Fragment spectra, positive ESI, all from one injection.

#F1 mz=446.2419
84.0803  315 [C5H10N+], 101.1055  94, 104.0522  150 [C4H10NS+], 129.1009  313 [C6H13N2O+], 130.0860  158 [C6H12NO2+], 143.1156  99, 147.1123  365 [C6H15N2O2+], 175.0879  138, 182.0780  106 [C4H12N3O5+], 211.1046  85 [C5H15N4O5+], 226.1144  109 [C5H16N5O5+], 226.1526  140 [C11H20N3O2+], 227.1016  109 [C10H15N2O4+], 244.1634  1000 [C11H22N3O3+], 245.1619  152, 270.1440  106 [C12H20N3O4+], 315.2029  91 [C14H27N4O4+], 326.1315  93
Assignment: Ion C19H36N5O5S+, likely [M+H]+ of C19H35N5O5S; structure open. A better scan would help confirm this. Observed at 0.5 min.
Possible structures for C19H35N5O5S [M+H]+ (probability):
CSCCC(N)C(=O)NC(C)C(=O)N1CCCC1C(=O)NC(CCCCN)C(=O)O (in silico): 0.17
not listed: 0.83

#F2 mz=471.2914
84.0817  87 [C5H10N+], 102.0552  73 [C4H8NO2+], 116.0717  125, 130.0483  121, 133.0606  81 [C4H9N2O3+], 147.0762  388 [C5H11N2O3+], 148.0840  130, 159.0271  74, 197.1320  109 [C15H17+], 209.2630  83, 210.1237  103 [C10H16N3O2+], 227.1695  75, 243.1425  78 [C10H19N4O3+], 244.1292  1000 [C10H18N3O4+], 245.1304  144, 261.1478  155 [C16H21O3+], 270.1440  96 [C12H20N3O4+], 361.9331  77
Assignment: Ion formula probably C21H39N6O6+. A better scan would help confirm this. Observed at 0.6 min.
Possible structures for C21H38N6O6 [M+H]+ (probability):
CC(C)C(NC(=O)C(N)CCCCN)C(=O)N1CCCC1C(=O)NC(CCC(N)=O)C(=O)O (in silico): 0.11
not listed: 0.89

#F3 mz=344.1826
83.0643  97, 85.0798  89, 103.0511  111, 107.0476  146, 110.0743  293, 116.0709  188 [C5H10NO2+], 120.0808  1000 [C8H10N+], 131.0000  122, 131.0480  123 [C9H7O+], 147.0735  94, 149.0595  139 [C9H9O2+], 151.0865  92, 152.0582  106, 152.0827  139, 154.0527  117, 166.0886  130, 187.1041  107, 194.0802  108 [C10H12NO3+]
Assignment: Ion formula probably C18H27NNaO4+. Observed at 0.8 min.

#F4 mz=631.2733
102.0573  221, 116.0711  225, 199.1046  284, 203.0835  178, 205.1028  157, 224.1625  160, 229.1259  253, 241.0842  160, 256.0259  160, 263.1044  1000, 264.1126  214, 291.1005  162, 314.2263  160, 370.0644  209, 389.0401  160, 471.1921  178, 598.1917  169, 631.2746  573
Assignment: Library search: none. Formula: undetermined. Fragments with one fitting formula: 116.0711 C5H10NO2+. Observed at 1.7 min.

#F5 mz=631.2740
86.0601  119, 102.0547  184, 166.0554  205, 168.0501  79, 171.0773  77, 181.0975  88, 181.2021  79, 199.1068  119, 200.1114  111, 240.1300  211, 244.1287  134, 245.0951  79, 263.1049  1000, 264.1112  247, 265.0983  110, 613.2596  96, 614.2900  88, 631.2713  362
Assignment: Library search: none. Formula: undetermined. Fragments with one fitting formula: 102.0547 C4H8NO2+, 86.0601 C4H8NO+. Observed at 2.1 min.

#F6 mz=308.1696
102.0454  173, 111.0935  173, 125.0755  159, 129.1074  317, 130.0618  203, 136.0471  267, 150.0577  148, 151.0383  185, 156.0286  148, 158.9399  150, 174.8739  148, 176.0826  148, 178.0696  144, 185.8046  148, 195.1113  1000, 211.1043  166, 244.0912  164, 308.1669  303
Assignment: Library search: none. Formula: undetermined. Observed at 2.4 min.

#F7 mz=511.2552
130.0641  174 [C9H8N+], 209.1177  44 [C12H17O3+], 227.1171  1000 [C14H15N2O+], 228.1202  216, 229.1536  84 [C11H21N2O3+], 255.1115  961 [C15H15N2O2+], 256.1148  127, 257.1177  50, 283.1038  181 [C11H15N4O5+], 480.2712  41
Assignment: Ion formula probably C27H35N4O6+. Observed at 4.7 min.

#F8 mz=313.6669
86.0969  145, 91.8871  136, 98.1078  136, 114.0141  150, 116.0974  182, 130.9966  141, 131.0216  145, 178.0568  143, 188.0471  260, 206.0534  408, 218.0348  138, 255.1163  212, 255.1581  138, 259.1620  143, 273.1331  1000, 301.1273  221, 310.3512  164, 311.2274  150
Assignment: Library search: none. Formula: undetermined. Fragments with one fitting formula: 86.0969 C5H12N+. Observed at 4.9 min.

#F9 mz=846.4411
119.0845  144 [C9H11+], 169.0191  76, 172.1764  68, 180.1975  71, 199.1453  87, 215.9005  71, 269.1879  68 [C19H25O+], 281.1350  159 [C15H21O5+], 415.2100  269 [C24H31O6+], 416.2186  92 [C27H30NO3+], 432.2627  66, 437.1935  1000 [C26H29O6+], 438.1964  66, 451.2348  68, 455.8748  68, 527.0684  73, 568.3843  76 [C31H54NO8+], 751.0762  74
Assignment: Ion formula probably C48H64NO12+. This ion alone may not settle the call. Observed at 6.2 min.

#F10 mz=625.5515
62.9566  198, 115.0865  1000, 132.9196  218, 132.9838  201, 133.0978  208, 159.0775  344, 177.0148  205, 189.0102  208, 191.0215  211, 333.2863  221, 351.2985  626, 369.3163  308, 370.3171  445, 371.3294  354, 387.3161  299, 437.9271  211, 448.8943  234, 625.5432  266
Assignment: Ion formula probably C37H73N2O5+. Observed at 7.3 min.

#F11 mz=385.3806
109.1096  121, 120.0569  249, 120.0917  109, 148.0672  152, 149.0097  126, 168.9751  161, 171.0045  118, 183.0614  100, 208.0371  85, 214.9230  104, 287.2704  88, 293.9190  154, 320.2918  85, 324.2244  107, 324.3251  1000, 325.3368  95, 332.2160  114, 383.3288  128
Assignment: Ion formula probably C23H49N2O2+. A better scan would help confirm this. Observed at 7.7 min.

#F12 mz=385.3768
92.0586  110, 95.0872  118, 114.0884  90, 123.1145  136, 131.0853  102 [C10H11+], 175.0495  116, 236.1217  90, 238.9465  182, 259.8664  88, 267.2600  108, 311.1325  104, 324.3227  1000 [C21H42NO+ (loss of C2H7NO)], 324.3865  108, 325.0441  90, 326.3183  100, 327.2341  116, 329.1897  210, 339.2043  110
Assignment: Ion formula probably C23H49N2O2+. A better scan would help confirm this. Observed at 7.7 min.

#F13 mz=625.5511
99.1304  112, 115.0859  623 [C5H11N2O+], 149.1406  159, 159.0737  245, 235.9752  112, 306.3195  114, 327.3006  110 [C19H39N2O2+], 351.2987  1000 [C21H39N2O2+], 352.2819  297 [C21H38NO3+], 369.3098  544 [C21H41N2O3+], 370.3211  268, 371.2888  112 [C20H39N2O4+], 371.3329  143, 387.3156  229, 388.3117  189, 447.3196  115, 496.1137  121, 625.5501  266 [precursor]
Assignment: Ion C37H73N2O5+, likely [M+H]+ of C37H72N2O5; structure open. Observed at 7.8 min.
Possible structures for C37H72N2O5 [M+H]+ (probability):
CCCCCCCCCCCCCCCC(=O)OC(CCCCCCCC)CCCCCCC(=O)NC(CCCN)C(=O)O: 0.21
CCCCCCCCCCCCCCCC(=O)OC(CCCCCCCCCCCCC)CC(=O)NC(CCCN)C(=O)O: 0.20
CCCCCCCCCCCCCCCC(=O)OC(CCCCCCCCCCCCCC)C(=O)NC(CCCN)C(=O)O: 0.04
not listed: 0.55

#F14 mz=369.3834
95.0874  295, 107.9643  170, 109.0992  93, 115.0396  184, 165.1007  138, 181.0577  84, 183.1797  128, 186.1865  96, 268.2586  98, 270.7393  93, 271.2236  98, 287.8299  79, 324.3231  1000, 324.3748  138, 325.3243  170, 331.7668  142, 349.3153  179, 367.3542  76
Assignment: Ion C23H49N2O+, likely [M+H]+ of C23H48N2O; structure open. Observed at 8.3 min.

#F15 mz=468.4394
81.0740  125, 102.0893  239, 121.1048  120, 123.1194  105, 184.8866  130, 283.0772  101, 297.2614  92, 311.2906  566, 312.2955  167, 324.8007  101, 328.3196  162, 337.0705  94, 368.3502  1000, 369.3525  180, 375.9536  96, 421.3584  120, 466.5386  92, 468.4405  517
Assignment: Ion formula probably C29H58NO3+. Observed at 8.4 min.

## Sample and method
Organism or sample type: Pseudomonas aeruginosa
Instrument: maXis
Preparation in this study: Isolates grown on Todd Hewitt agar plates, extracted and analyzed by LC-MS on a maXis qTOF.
Medium: Todd Hewitt agar
Material: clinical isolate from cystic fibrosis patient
Study: CF Strains Todd Hewitt Agar
Accession: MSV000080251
